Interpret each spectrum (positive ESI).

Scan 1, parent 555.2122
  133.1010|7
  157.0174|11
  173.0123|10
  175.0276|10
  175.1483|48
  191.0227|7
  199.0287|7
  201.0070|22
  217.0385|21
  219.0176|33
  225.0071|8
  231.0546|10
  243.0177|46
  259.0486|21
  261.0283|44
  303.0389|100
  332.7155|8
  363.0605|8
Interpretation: By mass alone: 133.1010 C10H13+. RT 289 s.

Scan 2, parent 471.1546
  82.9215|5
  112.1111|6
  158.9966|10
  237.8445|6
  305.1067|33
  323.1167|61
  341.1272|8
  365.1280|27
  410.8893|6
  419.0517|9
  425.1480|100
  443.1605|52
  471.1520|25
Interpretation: Neutral losses: CO to 443.1605, CH2O2 to 425.1480. Candidate ion formulas, none certain: C27H23N2O6+, score 0.51; C18H33O10P2+, score 0.23; C23H29NaO7P+, score 0.17. If right, neutral C27H22N2O6, [M+H]+. Assuming C27H23N2O6+: main product ions: 443.1605 C26H23N2O5+, 425.1480 C26H21N2O4+, 365.1280 C24H17N2O2+, 341.1272 C22H17N2O2+, 323.1167 C22H15N2O+, 305.1067 C22H13N2+. RT 238 s.

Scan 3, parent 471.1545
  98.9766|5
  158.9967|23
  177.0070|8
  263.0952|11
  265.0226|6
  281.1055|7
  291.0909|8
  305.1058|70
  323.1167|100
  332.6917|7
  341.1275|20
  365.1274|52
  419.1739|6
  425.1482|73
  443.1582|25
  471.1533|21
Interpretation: Neutral losses: CH2O2 to 425.1482. Candidate ion formulas, none certain: C18H33O10P2+, score 0.41. RT 235 s.

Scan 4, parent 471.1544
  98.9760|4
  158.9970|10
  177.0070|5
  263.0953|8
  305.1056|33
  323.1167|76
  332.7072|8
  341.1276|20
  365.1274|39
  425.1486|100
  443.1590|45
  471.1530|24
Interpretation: Neutral losses: CO to 443.1590, CH2O2 to 425.1486. Candidate ion formulas, none certain: C19H27N4O8S+, score 0.17. RT 237 s.

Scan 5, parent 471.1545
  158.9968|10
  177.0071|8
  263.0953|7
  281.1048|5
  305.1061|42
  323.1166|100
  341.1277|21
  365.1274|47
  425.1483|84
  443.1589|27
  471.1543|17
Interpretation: Neutral losses: CO to 443.1589, CH2O2 to 425.1483. Candidate ion formulas, none certain: C19H27N4O8S+, score 0.14. RT 236 s.

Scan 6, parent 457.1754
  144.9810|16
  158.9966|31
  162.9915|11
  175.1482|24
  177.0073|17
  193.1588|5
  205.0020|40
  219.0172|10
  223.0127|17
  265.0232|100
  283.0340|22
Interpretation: Tentative composition C27H25N2O5+. This ion alone may not settle the call. RT 269 s.

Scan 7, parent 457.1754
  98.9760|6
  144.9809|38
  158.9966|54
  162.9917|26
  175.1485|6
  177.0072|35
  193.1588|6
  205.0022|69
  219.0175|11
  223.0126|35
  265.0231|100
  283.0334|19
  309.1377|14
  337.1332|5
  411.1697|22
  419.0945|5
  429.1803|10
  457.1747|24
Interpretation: Neutral losses: CH2O2 to 411.1697. Candidate ion formulas, none certain: C18H35O9P2+, score 0.22; C19H29N4O7S+, score 0.22. RT 267 s.

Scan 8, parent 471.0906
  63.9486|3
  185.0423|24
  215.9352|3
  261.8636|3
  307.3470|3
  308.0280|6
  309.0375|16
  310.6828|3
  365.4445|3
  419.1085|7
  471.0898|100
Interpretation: Likely quercitrin, CC1OC(Oc2c(-c3ccc(O)c(O)c3)oc3cc(O)cc(O)c3c2=O)C(O)C(O)C1O or a close isomer (C21H20O11, [M+Na]+). Likely class: Flavonoids. This scan alone may not settle the call. Estimated probability 0.73. RT 284 s.
Candidates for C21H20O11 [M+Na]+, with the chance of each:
  Kaempferol-3-O-glucoside, O=c1c(OC2OC(CO)C(O)C(O)C2O)c(-c2ccc(O)cc2)oc2cc(O)cc(O)c12 0.10
  quercitrin, CC1OC(Oc2c(-c3ccc(O)c(O)c3)oc3cc(O)cc(O)c3c2=O)C(O)C(O)C1O 0.03
  none of these 0.87
Peaks:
  185.0423: C6H10NaO5+
  308.0280: C15H9NaO6+•
  309.0375: C15H10NaO6+
  471.0898: precursor

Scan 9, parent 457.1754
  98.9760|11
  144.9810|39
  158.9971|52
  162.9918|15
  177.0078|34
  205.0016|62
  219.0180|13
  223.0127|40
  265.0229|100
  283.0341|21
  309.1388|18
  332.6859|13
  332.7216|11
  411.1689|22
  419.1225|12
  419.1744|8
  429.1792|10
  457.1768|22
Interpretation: Neutral losses: CH2O2 to 411.1689. Candidate ion formulas, none certain: C19H29N4O7S+, score 0.17. RT 267 s.

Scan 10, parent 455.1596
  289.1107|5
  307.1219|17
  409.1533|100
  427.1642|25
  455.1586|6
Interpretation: Neutral losses: CO to 427.1642, CH2O2 to 409.1533. Candidate ion formulas, none certain: C18H33O9P2+, score 0.71; C19H27N4O7S+, score 0.24. If right, neutral C18H32O9P2, [M+H]+. Assuming C18H33O9P2+: assigned ions: 427.1642 C17H33O8P2+, 409.1533 C17H31O7P2+, 307.1219 C13H25O4P2+, 289.1107 C13H23O3P2+. RT 281 s.

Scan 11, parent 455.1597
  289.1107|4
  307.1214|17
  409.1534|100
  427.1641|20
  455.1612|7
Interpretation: Neutral losses: CO to 427.1641, CH2O2 to 409.1534. Candidate ion formulas, none certain: C18H33O9P2+, score 0.57; C19H27N4O7S+, score 0.41. If right, neutral C18H32O9P2, [M+H]+. Assuming C18H33O9P2+: fragments: 427.1641 C17H33O8P2+, 409.1534 C17H31O7P2+, 307.1214 C13H25O4P2+, 289.1107 C13H23O3P2+. RT 280 s.

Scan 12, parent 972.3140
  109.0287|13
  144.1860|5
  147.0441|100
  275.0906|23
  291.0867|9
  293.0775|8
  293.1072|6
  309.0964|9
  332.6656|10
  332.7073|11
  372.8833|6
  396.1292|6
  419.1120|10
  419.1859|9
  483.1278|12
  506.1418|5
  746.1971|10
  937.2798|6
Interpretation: Tentative composition C46H54NO22+. Estimated probability 0.51. RT 294 s.
Peaks:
  109.0287: C6H5O2+
  147.0441: C9H7O2+
  275.0906: C15H15O5+
  291.0867: C15H15O6+
  309.0964: C15H17O7+
  396.1292: C18H22NO9+
  419.1120: C24H19O7+
  419.1859: C26H27O5+
  483.1278: C25H23O10+
  746.1971: C34H36NO18+
  937.2798: C46H49O21+ (H2O + NH3 lost)

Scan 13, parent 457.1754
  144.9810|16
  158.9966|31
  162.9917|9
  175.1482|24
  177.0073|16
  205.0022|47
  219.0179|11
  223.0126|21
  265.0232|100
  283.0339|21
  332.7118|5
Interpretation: Tentative composition C27H25N2O5+. This ion alone may not settle the call. RT 270 s.

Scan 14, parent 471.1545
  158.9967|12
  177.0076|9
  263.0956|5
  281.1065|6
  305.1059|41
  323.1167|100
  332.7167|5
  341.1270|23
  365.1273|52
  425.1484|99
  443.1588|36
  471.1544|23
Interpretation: Neutral losses: CO to 443.1588, CH2O2 to 425.1484. Candidate ion formulas, none certain: C18H33O10P2+, score 0.37; C23H29NaO7P+, score 0.27; C19H27N4O8S+, score 0.09. RT 237 s.

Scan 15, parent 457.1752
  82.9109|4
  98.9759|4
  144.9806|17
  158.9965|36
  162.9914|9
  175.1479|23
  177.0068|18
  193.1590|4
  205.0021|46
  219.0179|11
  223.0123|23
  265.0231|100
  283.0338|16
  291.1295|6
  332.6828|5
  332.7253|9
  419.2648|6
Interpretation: Tentative composition C27H25N2O5+. This ion alone may not settle the call. RT 271 s.

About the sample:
Organism or sample type: Symphytum officinale
Instrument: Orbitrap Fusion
Material: stem
Setting: botanical garden, adult live plants
Dataset: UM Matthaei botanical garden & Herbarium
